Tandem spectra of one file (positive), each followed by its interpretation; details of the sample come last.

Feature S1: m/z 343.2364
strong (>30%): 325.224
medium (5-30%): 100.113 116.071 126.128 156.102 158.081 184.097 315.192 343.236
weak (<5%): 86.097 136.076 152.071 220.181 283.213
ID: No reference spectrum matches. Formula: undetermined. Small ions: 156.102 C8H14NO2+, 126.128 C8H16N+, 116.071 C5H10NO2+, 100.113 C6H14N+. It comes off at 4.3 min.

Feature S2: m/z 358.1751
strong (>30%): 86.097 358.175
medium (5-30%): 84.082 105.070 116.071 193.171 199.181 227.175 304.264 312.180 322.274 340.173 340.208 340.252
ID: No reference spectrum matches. Formula: undetermined. Small ions: 116.071 C5H10NO2+, 105.070 C8H9+, 86.097 C5H12N+, 84.082 C5H10N+. It comes off at 4.3 min.

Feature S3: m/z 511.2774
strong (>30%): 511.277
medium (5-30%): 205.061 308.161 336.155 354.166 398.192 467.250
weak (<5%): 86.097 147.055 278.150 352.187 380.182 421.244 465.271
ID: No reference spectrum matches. Ranked ion formulas (unconfirmed): C24H39N4O8+ (100% of fragment height). Precursor loses CH2O2 to 465.271. Small ions: 86.097 C5H12N+. It comes off at 4.3 min.

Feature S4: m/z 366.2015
strong (>30%): 84.081 [C5H10N+] 86.097 [C5H12N+] 193.134 [C11H17N2O+ (loss of C7H11NO4)] 276.207 [C16H26N3O+ (loss of C2H2O4)] 322.213 [C17H28N3O3+ (loss of CO2)] 366.198
medium (5-30%): 120.081 [C8H10N+] 137.046 148.112 [C10H14N+] 150.128 [C10H16N+] 191.118 [C11H15N2O+ (loss of C7H13NO4)] 249.160 [C14H21N2O2+ (loss of C4H7NO3)] 295.166 [C15H23N2O4+ (loss of C3H5NO)] 320.197 [C17H26N3O3+ (loss of CH2O2)]
ID: Best ion formula, uncertain: C18H28N3O5+. The call may need more than this one scan. It comes off at 4.3 min.

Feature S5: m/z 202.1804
strong (>30%): 184.170 [C11H22NO+ (loss of H2O)] 202.180 [C11H24NO2+ precursor]
medium (5-30%): 83.086 [C6H11+ (loss of C5H13NO2)] 149.133 [C11H17+ (loss of 2 H2O + NH3)]
weak (<5%): 81.071 93.070 95.086 97.065 97.102 107.086 111.081 121.101 146.080 184.136
ID: Likely 11-aminoundecanoicacid, NCCCCCCCCCCC(=O)O or a close isomer (C11H23NO2, [M+H]+). Class: Fatty Acyls. It comes off at 4.3 min.
Ranked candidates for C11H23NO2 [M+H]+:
  11-aminoundecanoicacid, NCCCCCCCCCCC(=O)O, p=0.72
  11-hydroxyundecanamide, NC(=O)CCCCCCCCCCO, p=0.05
  none of these, p=0.23

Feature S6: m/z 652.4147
strong (>30%): 89.060 [C4H9O2+] 133.086 [C6H13O3+]
medium (5-30%): 86.097 87.045 [C4H7O2+] 177.112 [C8H17O4+]
weak (<5%): 84.081 116.071 120.081 129.103 131.071 [C6H11O3+] 175.097 213.124 221.139 635.390
ID: Best ion formula, uncertain: C28H62NO15+. Class: Organooxygen compounds. It comes off at 4.3 min.

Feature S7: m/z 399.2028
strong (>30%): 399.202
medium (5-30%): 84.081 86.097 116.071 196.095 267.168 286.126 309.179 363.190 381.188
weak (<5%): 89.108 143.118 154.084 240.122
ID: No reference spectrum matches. Formula: undetermined. Small ions: 143.118 C7H15N2O+, 116.071 C5H10NO2+, 89.108 C4H13N2+, 86.097 C5H12N+, 84.081 C5H10N+. It comes off at 4.3 min.

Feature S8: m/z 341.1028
strong (>30%): 237.091 [C16H13O2+ (loss of C3H4O4)] 265.086 [C17H13O3+ (loss of C2H4O3)] 297.112 [C18H17O4+ (loss of CO2)] 323.092 [C19H15O5+ (loss of H2O)]
medium (5-30%): 84.081 86.097 164.107 247.075 [C17H11O2+ (loss of C2H6O4)] 250.062 263.070 [C17H11O3+ (loss of C2H6O3)] 282.089 291.065 [C18H11O4+ (loss of CH6O2)] 308.068 323.194
ID: Ion C19H17O6+, likely [M+H]+ of C19H16O6; structure open. This scan alone may not settle the call. It comes off at 4.3 min.

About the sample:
Sample origin: Mus musculus
MS platform: Q Exactive
Study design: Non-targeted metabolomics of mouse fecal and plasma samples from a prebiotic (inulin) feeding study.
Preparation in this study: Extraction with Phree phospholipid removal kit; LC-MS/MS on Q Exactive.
Extract: Phree phospholipid removal kit
Treatment: inulin prebiotic
Material: feces
Data set: Plasma and Fecal Samples
